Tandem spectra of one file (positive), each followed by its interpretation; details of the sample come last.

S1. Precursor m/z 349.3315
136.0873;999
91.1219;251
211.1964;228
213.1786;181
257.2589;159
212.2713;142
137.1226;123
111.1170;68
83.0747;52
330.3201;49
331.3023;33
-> Fragments with one fitting formula: 136.0873 C7H10N3+, 111.1170 C8H15+. RT = 5.6 min

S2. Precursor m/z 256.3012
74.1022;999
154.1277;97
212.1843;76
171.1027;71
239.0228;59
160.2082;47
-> Best ion formula, uncertain: C17H38N+. Some main peaks are unassigned, so the spectrum may be mixed. RT = 8.0 min

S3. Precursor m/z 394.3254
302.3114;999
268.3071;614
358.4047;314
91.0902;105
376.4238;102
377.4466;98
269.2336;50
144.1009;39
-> Composition C25H45ClN+; not identified further. A better scan would help confirm this. Some main peaks are unassigned, so the spectrum may be mixed. RT = 9.0 min

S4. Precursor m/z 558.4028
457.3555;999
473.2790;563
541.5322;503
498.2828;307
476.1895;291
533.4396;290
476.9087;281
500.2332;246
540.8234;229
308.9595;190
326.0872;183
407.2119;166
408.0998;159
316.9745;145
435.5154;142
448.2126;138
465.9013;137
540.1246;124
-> Best ion formula, uncertain: C30H56NO8+. Some main peaks are unassigned, so the spectrum may be mixed. RT = 4.9 min

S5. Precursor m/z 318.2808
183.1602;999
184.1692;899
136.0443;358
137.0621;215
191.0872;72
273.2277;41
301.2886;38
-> Best ion formula, uncertain: C21H36NO+. RT = 4.6 min

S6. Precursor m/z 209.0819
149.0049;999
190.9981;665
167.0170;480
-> Best ion formula, uncertain: C11H13O4+. Some main peaks are unassigned, so the spectrum may be mixed. RT = 12.0 min

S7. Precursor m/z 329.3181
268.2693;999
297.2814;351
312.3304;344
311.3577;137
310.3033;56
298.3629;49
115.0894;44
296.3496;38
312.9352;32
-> Best ion formula, uncertain: C19H41N2O2+. A better scan would help confirm this. Some main peaks are unassigned, so the spectrum may be mixed. RT = 9.0 min

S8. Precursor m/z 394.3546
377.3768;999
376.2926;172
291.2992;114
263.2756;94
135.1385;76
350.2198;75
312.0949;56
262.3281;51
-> Best ion formula, uncertain: C21H48NO5+. This ion alone may not settle the call. Some main peaks are unassigned, so the spectrum may be mixed. RT = 6.3 min

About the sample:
Source: Homo sapiens
Instrument: LTQ Orbitrap Velos
This injection: material: cells; treatment: viral protein S plasmid; time: 48 h; strain: HEK293T
Dataset: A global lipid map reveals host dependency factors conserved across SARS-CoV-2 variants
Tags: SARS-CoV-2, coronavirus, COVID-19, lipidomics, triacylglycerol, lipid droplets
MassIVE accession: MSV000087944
